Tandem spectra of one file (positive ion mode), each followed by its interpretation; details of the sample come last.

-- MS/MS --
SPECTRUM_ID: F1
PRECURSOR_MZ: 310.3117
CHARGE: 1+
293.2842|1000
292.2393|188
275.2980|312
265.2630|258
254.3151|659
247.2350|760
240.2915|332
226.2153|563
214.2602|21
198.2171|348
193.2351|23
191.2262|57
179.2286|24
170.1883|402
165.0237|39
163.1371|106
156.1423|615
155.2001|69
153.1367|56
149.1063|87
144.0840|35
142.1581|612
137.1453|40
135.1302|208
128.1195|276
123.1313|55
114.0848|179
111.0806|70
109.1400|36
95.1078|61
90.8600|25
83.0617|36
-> Best ion formula, uncertain: C20H40NO+. Much of the strong signal is not assigned to this ion. RT 707 s.

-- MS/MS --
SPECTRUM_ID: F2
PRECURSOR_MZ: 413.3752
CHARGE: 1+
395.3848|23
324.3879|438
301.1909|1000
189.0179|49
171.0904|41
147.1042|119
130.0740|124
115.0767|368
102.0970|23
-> Ion formula C24H49N2O3+; adduct and structure open. A better scan would help confirm this. Much of the strong signal is not assigned to this ion. RT 708 s.

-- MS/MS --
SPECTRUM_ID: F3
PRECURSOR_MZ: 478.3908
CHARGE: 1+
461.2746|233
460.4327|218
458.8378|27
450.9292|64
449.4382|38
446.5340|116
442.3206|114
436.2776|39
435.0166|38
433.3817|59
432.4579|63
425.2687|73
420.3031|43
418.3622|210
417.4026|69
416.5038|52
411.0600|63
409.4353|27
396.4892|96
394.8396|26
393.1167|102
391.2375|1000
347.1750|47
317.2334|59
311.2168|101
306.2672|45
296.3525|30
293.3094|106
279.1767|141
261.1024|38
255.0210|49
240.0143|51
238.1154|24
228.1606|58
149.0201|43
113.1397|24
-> Best ion formula, uncertain: C29H52NO4+. Much of the strong signal is not assigned to this ion. RT 709 s.

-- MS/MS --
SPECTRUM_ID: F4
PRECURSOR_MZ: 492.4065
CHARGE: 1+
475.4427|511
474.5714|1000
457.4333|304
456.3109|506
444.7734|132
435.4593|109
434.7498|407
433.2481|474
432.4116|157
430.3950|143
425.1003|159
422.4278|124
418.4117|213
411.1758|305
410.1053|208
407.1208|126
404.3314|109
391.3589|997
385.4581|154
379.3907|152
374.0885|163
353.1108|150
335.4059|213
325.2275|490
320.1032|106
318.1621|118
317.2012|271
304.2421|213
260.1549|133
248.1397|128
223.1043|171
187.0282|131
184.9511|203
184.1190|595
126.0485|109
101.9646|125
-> Best ion formula, uncertain: C30H54NO4+. A better scan would help confirm this. Much of the strong signal is not assigned to this ion. RT 710 s.

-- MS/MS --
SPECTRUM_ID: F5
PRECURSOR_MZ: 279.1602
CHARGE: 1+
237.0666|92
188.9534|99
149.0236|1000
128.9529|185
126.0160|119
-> Ion C16H23O4+, likely [M+H]+ of C16H22O4; structure open. Class: Benzene and substituted derivatives. RT 712 s.
Candidates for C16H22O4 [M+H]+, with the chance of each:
  0.30 Dibutyl phthalate, CCCCOC(=O)c1ccccc1C(=O)OCCCC
  0.05 Diisobutyl phthalate, CC(C)COC(=O)c1ccccc1C(=O)OCC(C)C
  0.04 Octyl hydrogen phthalate, CCCCCCCCOC(=O)c1ccccc1C(=O)O
  0.61 not listed
Assigned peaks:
  149.0236 C8H5O3+ loss of C8H18O

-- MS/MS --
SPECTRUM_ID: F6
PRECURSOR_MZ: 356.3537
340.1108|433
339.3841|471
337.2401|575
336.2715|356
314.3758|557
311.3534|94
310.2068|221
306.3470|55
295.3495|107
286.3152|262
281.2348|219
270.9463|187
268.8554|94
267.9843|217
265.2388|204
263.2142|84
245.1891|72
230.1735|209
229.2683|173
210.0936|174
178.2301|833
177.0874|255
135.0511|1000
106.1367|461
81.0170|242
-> Best ion formula, uncertain: C22H46NO2+. Much of the strong signal is not assigned to this ion. RT 712 s.

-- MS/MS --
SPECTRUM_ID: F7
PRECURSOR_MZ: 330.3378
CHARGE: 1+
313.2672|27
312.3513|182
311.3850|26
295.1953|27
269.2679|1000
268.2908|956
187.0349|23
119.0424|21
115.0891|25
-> Best ion formula, uncertain: C20H44NO2+. A better scan would help confirm this. Much of the strong signal is not assigned to this ion. RT 714 s.

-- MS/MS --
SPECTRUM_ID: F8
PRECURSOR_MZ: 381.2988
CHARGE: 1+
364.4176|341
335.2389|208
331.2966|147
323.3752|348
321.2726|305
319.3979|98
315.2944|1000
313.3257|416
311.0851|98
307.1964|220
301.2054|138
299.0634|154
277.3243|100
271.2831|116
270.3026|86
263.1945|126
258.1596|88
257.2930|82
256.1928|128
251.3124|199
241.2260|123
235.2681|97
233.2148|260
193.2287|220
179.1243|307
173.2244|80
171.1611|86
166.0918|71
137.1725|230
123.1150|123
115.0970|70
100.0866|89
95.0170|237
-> Best ion formula, uncertain: C21H42NaO4+. This ion alone may not settle the call. Much of the strong signal is not assigned to this ion. RT 717 s.

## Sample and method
Species: Homo sapiens
Instrument: LTQ Orbitrap Velos
Preparation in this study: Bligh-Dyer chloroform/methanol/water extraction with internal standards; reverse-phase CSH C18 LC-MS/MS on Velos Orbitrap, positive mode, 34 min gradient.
Material: cells
Treatment: viral protein NSP5 C145A mutant plasmid
Strain: HEK293T
Time: 48 h
Project: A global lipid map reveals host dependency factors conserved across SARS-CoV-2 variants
